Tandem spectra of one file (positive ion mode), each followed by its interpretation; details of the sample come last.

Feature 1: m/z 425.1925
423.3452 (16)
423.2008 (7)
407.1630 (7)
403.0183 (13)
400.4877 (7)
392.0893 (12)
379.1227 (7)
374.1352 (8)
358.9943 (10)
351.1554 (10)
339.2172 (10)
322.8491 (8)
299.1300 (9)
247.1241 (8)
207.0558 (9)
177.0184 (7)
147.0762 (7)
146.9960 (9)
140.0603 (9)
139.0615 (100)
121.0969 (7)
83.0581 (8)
Not annotated. RT 3.5 min.

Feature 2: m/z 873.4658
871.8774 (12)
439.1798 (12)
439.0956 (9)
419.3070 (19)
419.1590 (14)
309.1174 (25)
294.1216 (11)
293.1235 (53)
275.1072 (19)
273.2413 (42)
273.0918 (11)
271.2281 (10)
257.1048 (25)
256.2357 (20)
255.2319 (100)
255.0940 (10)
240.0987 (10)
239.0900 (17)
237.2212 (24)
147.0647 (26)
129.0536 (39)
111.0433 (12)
Best ion formula, uncertain: C40H73O20+. A better scan would help confirm this. RT 3.7 min.
Ranked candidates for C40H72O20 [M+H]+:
CCCCCC(CCCCCCCCCC(=O)O)OC1OC(C)C(O)C(O)C1OC1OC(CO)C(O)C(O)C1OC1OC(C)C(OC2OC(C)C(O)C(O)C2O)C(O)C1O, p=0.09
CCCCCC(CCCCCCCCCC(=O)O)OC1OC(CO)C(O)C(O)C1OC1OC(C)C(OC2OC(C)C(OC3OC(C)C(O)C(O)C3O)C(O)C2O)C(O)C1O, p=0.03
something else, p=0.88
Fragment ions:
111.0433 = C6H7O2+
129.0536 = C6H9O3+
147.0647 = C6H11O4+
237.2212 = C16H29O+
239.0900 = C12H15O5+
240.0987 = C12H16O5+•
255.2319 = C16H31O2+
271.2281 = C16H31O3+
273.0918 = C19H13O2+
273.2413 = C16H33O3+
275.1072 = C19H15O2+
293.1235 = C12H21O8+
309.1174 = C12H21O9+
439.1798 = C18H31O12+

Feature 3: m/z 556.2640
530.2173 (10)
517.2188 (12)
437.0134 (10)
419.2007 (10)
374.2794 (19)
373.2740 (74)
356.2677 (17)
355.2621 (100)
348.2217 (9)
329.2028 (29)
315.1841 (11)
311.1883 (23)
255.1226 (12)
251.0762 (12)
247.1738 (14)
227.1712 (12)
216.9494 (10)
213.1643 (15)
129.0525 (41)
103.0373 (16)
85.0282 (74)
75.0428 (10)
Low-mass fragments fit 85.0282 C4H5O2+, 75.0428 C3H7O2+. RT 4.5 min.

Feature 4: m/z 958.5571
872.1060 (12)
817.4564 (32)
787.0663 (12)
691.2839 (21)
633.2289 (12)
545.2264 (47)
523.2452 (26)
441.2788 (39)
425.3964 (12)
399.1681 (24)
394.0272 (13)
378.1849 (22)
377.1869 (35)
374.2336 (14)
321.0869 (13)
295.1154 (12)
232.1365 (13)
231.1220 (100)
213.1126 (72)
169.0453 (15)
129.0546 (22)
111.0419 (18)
Best ion formula, uncertain: C45H84NO20+. This ion alone may not settle the call. RT 4.7 min.
Fragment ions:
129.0546 = C6H9O3+
213.1126 = C11H17O4+
231.1220 = C11H19O5+
295.1154 = C15H19O6+
374.2336 = C22H32NO4+
378.1849 = C27H24NO+
394.0272 = C12H12NO14+
425.3964 = C27H53O3+
441.2788 = C31H37O2+
691.2839 = C27H49NO19+•

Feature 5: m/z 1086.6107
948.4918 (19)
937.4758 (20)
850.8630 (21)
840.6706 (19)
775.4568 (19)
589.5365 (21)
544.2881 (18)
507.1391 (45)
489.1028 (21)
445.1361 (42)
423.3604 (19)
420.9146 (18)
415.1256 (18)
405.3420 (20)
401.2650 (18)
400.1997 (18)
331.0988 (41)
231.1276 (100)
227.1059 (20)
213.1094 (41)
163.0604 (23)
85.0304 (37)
Best ion formula, uncertain: C51H92NO23+. RT 4.9 min.

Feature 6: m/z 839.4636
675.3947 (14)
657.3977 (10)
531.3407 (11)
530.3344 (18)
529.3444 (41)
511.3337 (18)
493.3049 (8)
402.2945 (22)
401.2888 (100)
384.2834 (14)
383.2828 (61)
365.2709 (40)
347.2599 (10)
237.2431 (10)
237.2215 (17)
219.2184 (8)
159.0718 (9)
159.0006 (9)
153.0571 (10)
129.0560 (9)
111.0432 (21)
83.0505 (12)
Best ion formula, uncertain: C40H71O18+. RT 5.5 min.
Ranked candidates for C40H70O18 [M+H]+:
CCCCCC1CCCCCCCCCC(=O)OC2C(O)C(O)C(C)OC2C2(O)C(C)OC(OC3C(O1)OC(C)C(O)C3O)C(OC1OC(C)C(O)C(O)C1O)C2O, p=0.07
CCCCCC1CCCCCCCCCC(=O)OC2C(OC(C)C(O)C2O)OC2C(O)C(C)OC(OC3C(O1)OC(C)C(O)C3O)C2OC1OC(C)C(O)C(O)C1O, p=0.03
something else, p=0.90
Fragment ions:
111.0432 = C6H7O2+
237.2215 = C16H29O+
347.2599 = C22H35O3+
365.2709 = C22H37O4+
401.2888 = C22H41O6+
531.3407 = C24H51O12+
657.3977 = C38H57O9+ (C2H14O9 lost)
675.3947 = C34H59O13+ (C6H12O5 lost)

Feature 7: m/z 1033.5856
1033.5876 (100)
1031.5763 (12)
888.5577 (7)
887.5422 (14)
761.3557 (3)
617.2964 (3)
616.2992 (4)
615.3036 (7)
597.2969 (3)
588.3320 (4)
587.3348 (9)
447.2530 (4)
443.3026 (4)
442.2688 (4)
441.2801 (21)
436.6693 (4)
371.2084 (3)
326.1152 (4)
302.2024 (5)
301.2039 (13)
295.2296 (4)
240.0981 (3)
Ion C50H90NaO20+, likely [M+Na]+ of C50H90O20; structure open. Likely class: Organooxygen compounds. This ion alone may not settle the call. RT 5.6 min.
Fragment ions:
326.1152 = C19H18O5+•
371.2084 = C19H31O7+
443.3026 = C24H43O7+
597.2969 = C23H49O17+
615.3036 = C30H47O13+
617.2964 = C24H50NaO16+
761.3557 = C34H58NaO17+
1033.5876 = C50H90NaO20+ (precursor)

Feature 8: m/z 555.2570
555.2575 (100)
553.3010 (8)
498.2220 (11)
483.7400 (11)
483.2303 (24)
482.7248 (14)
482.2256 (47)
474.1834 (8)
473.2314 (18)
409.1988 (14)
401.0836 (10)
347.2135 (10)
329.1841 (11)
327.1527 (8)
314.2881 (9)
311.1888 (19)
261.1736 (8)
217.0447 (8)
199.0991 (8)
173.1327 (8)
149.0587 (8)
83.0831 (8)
Best ion formula, uncertain: C29H40NaO9+. RT 5.7 min.

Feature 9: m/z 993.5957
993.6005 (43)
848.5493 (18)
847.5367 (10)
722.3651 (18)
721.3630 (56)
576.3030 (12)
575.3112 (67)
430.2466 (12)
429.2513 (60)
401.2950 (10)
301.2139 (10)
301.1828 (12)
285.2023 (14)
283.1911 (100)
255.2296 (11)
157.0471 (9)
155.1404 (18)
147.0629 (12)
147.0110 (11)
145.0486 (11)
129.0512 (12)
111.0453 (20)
Best ion formula, uncertain: C50H89O19+. This ion alone may not settle the call. RT 5.8 min.
Fragment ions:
145.0486 = C6H9O4+
283.1911 = C16H27O4+
301.2139 = C20H29O2+
429.2513 = C22H37O8+
721.3630 = C34H57O16+
847.5367 = C44H79O15+ (C6H10O4 lost)
848.5493 = C44H80O15+•
993.6005 = C50H89O19+ (precursor)

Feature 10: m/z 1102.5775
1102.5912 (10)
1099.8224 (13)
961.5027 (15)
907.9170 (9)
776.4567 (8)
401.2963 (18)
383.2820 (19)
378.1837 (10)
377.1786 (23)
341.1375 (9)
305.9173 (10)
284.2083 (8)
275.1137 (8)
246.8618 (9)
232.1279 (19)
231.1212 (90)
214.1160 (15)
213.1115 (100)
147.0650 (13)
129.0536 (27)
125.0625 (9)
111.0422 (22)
Best ion formula, uncertain: C54H88NO22+. RT 5.8 min.
Ranked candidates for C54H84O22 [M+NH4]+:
ciwujianoside D2, C=C1CCC2(C(=O)OC3OC(COC4OC(COC(C)=O)C(OC5OC(C)C(O)C(O)C5O)C(O)C4O)C(O)C(O)C3O)CCC3(C)C(=CCC4C5(C)CCC(OC6OCC(O)C(O)C6O)C(C)(C)C5CCC43C)C2C1, p=0.22
CC(=O)OCC12C(OC(C)=O)CC(C)(C)CC1C1=CCC3C4(C)CCC(OC5OC(C(=O)O)C(O)C(O)C5OC5OC(CO)C(O)C(O)C5OC5OC(C)C(O)C(O)C5O)C(C)(C)C4CCC3(C)C1(C)CC2OC(C)=O, p=0.07
Aesculioside IIj, CC=C(C)C(=O)OC1C(OC(C)=O)C2(CO)C(O)CC3(C)C(=CCC4C5(C)CCC(OC6OC(C(=O)O)C(O)C(OC7OC(CO)C(O)C7O)C6OC6OC(CO)C(O)C(O)C6O)C(C)(C)C5CCC43C)C2CC1(C)C, p=0.06
something else, p=0.65
Fragment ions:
129.0536 = C6H9O3+
147.0650 = C6H11O4+
213.1115 = C11H17O4+
231.1212 = C11H19O5+
275.1137 = C12H19O7+
341.1375 = C20H21O5+
377.1786 = C17H29O9+
776.4567 = C42H66NO12+
961.5027 = C47H77O20+ (C7H11NO2 lost)
1102.5912 = C54H88NO22+ (precursor)

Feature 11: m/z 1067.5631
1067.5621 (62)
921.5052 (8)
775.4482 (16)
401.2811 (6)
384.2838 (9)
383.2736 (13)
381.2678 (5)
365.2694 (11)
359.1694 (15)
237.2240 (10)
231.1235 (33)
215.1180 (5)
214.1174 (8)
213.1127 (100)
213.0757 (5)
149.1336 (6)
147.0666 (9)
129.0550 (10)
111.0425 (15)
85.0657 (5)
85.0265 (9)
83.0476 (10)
[M+H]+ of C51H86O23; a weak lead is CC(CCC1(O)OC2CC3C4CCC5CC(OC6OC(CO)C(OC7OC(C)C(O)C(O)C7O)C(O)C6OC6OC(CO)C(O)C(O)C6O)CCC5(C)C4CCC3(C)C2C1C)COC1OC(CO)C(O)C(O)C1O or something close to it. Likely class: Steroids and steroid derivatives. RT 5.9 min.
Fragment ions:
85.0657 = C5H9O+
129.0550 = C6H9O3+
149.1336 = C11H17+
213.0757 = C10H13O5+
213.1127 = C11H17O4+
231.1235 = C11H19O5+
359.1694 = C17H27O8+
365.2694 = C22H37O4+
383.2736 = C29H35+
401.2811 = C29H37O+
775.4482 = C39H67O15+
921.5052 = C45H77O19+ (C6H10O4 lost)
1067.5621 = C51H87O23+ (precursor)

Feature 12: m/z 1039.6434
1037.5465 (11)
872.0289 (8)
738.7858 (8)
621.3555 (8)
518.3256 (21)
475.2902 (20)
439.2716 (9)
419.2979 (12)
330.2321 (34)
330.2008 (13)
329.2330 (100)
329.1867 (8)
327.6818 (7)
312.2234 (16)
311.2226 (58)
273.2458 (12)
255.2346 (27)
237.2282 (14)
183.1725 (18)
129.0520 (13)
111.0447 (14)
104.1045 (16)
Low-mass fragments fit 111.0447 C6H7O2+. RT 6.2 min.

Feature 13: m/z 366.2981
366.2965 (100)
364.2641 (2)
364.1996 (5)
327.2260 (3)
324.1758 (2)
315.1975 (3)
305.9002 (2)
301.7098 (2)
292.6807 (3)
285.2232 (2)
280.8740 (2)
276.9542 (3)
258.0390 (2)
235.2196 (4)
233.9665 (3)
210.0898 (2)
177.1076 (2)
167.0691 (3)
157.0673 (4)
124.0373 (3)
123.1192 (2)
Composition C20H41NNaO3+; not identified further. This ion alone may not settle the call. RT 6.4 min.

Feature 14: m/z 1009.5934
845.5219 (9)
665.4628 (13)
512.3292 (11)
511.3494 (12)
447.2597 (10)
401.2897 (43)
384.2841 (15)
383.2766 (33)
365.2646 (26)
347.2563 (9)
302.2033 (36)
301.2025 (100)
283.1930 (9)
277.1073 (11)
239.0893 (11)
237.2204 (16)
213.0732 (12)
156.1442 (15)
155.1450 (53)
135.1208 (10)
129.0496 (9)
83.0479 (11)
No annotation. RT 6.5 min.

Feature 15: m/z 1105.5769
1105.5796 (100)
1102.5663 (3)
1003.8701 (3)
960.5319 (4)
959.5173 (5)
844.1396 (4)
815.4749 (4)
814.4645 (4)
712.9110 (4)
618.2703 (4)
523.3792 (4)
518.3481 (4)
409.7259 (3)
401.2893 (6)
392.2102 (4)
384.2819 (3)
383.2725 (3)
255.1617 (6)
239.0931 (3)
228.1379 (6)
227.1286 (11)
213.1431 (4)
Precursor loses C6H10O4 to 959.5173. RT 6.6 min.

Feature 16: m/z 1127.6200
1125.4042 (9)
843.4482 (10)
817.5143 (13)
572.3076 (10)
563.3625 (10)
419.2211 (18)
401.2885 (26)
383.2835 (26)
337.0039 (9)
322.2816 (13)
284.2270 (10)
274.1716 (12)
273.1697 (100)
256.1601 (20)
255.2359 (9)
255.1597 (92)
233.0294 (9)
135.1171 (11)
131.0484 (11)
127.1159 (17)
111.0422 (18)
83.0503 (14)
Low-mass fragments fit 135.1171 C10H15+, 83.0503 C5H7O+. RT 6.6 min.

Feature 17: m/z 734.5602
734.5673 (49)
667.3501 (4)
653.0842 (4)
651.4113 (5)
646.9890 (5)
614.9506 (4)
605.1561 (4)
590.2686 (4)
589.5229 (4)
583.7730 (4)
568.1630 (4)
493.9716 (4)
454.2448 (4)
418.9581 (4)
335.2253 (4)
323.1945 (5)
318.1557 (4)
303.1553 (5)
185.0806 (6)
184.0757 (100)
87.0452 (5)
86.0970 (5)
Ranked ion formulas (unconfirmed): C43H76NO8+ (51% of fragment height). Low-mass fragments fit 87.0452 C4H7O2+. RT 6.8 min.

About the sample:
Source: Homo sapiens
Acquired on: impact
Extract: ethanol-water (9:1)
Material: feces
Clinical group: healthy
Time: day 12
Method: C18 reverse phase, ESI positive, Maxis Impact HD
Project: Malawi Legume Study
